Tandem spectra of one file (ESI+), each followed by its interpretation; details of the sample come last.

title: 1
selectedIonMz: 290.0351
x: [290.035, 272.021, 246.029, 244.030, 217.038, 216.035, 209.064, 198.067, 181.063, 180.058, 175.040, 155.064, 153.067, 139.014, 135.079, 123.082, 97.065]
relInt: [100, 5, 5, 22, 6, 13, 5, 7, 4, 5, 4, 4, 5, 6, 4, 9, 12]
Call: Losses from the precursor: CH2O2 to 244.030, C2H2O3 to 216.035. No confident formula. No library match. Eluted at 277 s.

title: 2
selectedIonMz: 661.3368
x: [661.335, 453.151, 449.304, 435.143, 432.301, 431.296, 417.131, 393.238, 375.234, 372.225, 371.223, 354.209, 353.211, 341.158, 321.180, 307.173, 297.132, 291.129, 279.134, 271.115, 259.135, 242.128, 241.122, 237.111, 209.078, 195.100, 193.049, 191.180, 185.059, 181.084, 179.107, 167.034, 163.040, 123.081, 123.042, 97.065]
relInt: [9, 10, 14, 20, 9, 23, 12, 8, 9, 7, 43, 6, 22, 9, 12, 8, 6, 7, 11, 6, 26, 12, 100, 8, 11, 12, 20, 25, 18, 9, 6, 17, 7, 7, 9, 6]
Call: Tentative formulas, best first: C34H49N2O11+ (score 0.09, explains 96%). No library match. Eluted at 319 s.

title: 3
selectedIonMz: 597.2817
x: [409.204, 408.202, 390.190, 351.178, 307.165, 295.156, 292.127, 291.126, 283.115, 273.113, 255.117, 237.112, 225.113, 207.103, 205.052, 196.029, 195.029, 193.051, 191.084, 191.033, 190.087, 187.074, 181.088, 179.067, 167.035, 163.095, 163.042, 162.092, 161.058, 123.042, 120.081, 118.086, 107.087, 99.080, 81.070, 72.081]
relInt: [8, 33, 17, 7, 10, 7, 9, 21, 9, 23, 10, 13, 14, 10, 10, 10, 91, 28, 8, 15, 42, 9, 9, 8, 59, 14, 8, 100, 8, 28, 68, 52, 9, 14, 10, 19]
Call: Low-mass fragments fit 118.086 C5H12NO2+, 107.087 C8H11+, 81.070 C6H9+, 72.081 C4H10N+. No confident formula. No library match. Eluted at 268 s.

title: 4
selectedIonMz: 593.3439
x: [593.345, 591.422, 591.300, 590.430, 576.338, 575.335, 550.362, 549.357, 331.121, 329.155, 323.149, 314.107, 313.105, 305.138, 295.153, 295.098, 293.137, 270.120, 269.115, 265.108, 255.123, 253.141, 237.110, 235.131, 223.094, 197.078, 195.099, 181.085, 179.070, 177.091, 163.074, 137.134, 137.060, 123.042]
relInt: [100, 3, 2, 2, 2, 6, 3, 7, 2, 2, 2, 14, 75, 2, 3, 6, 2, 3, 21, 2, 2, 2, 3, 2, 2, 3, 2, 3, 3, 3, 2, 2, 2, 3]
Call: Tentative formulas, best first: C34H50NaO7+ (score 0.09, explains 89%). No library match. Eluted at 404 s.

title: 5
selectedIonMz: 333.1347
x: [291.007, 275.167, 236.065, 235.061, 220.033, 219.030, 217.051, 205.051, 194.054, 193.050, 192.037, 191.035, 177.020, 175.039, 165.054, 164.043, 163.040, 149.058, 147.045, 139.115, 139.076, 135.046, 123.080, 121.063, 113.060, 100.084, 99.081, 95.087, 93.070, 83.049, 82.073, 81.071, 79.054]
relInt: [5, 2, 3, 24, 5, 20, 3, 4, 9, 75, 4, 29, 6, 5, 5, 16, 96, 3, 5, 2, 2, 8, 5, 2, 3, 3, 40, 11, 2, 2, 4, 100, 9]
ann: [null, null, null, "C12H11O5+ loss of C6H10O", null, "C11H7O5+", null, null, null, "C10H9O4+", null, "C10H7O4+", "C9H5O4+", "C10H7O3+", "C9H9O3+", null, "C9H7O3+", null, "C9H7O2+", null, null, null, "C8H11O+", null, null, null, "C6H11O+", "C7H11+", null, null, null, "C6H9+", "C6H7+"]
Call: C18H21O6+; most likely C18H20O6 as [M+H]+. No structure assigned. Eluted at 253 s.

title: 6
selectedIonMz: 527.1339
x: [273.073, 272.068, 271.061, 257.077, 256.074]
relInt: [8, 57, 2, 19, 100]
ann: [null, "C15H12O5+•", null, null, "C15H12O4+•"]
Call: Ion formula probably C30H23O9+. Eluted at 259 s.

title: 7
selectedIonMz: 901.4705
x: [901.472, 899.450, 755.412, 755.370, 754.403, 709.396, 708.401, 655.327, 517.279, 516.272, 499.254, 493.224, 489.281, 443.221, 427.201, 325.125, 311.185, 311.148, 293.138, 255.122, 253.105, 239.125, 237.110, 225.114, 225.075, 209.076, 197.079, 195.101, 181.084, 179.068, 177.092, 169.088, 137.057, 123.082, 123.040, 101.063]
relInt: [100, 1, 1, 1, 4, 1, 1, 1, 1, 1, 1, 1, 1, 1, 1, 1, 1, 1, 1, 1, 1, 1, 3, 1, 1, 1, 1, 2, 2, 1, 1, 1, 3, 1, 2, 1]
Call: Losses from the precursor: C6H10O4 to 755.412. Low-mass fragments fit 123.082 C8H11O+. No confident formula. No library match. Eluted at 321 s.

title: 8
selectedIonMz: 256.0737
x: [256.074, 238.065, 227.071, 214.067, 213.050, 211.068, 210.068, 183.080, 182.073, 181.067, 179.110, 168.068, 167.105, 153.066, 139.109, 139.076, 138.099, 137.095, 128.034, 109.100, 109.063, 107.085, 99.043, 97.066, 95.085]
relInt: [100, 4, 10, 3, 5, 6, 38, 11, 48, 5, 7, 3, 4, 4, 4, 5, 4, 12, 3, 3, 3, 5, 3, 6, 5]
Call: Losses from the precursor: CH2O2 to 210.068, C2H2O3 to 182.073. Tentative formulas, best first: C11H15NO4P+ (score 0.61, explains 60%); C13H10N3O3+ (score 0.16, explains 51%); C12H15ClNO3+ (score 0.10, explains 54%). If right, neutral C11H14NO4P, [M+H]+. Under C11H15NO4P+: fragments: 238.065 C11H13NO3P+, 107.085 C8H11+, 97.066 C6H9O+, 95.085 C7H11+. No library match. Eluted at 304 s.

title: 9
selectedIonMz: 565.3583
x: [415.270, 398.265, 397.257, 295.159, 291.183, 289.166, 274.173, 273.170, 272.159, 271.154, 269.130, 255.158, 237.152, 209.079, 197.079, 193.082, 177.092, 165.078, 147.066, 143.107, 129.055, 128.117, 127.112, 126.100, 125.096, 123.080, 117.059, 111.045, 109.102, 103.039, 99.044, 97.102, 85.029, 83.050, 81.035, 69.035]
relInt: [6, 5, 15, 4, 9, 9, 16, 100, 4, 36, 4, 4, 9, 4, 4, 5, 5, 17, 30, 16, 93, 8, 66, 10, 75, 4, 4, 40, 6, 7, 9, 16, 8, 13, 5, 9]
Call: Low-mass fragments fit 109.102 C8H13+, 103.039 C4H7O3+, 97.102 C7H13+, 85.029 C4H5O2+, 83.050 C5H7O+. Tentative formulas, best first: C32H53O6S+ (score 0.11, explains 87%). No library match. Eluted at 309 s.

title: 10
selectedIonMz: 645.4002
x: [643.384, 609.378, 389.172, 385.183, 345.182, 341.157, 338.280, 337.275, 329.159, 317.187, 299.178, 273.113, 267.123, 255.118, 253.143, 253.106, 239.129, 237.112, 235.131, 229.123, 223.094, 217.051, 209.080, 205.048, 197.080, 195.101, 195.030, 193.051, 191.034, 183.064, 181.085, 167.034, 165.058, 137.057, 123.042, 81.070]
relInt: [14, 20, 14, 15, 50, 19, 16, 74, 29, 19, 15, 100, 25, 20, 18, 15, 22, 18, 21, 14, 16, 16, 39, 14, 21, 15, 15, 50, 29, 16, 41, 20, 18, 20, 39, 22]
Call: Losses from the precursor: 2 H2O to 609.378. Low-mass fragments fit 81.070 C6H9+. Tentative formulas, best first: C35H58NaO9+ (score 0.10, explains 100%). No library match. Eluted at 376 s.

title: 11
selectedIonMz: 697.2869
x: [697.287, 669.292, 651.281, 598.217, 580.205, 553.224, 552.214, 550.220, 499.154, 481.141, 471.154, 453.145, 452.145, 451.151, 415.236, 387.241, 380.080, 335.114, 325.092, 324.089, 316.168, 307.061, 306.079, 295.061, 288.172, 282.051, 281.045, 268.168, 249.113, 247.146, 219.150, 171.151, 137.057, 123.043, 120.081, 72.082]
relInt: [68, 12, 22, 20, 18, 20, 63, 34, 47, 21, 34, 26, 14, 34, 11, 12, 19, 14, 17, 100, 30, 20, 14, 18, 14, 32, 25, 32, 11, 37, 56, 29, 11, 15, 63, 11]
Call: Losses from the precursor: CO to 669.292, CH2O2 to 651.281. Low-mass fragments fit 120.081 C8H10N+. Commonly read as 120.081 (phenylalanine immonium), though other structures fit. No confident formula. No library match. Eluted at 270 s.

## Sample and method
Sample origin: Eucasphaeria capensis
MS platform: impact HD
Preparation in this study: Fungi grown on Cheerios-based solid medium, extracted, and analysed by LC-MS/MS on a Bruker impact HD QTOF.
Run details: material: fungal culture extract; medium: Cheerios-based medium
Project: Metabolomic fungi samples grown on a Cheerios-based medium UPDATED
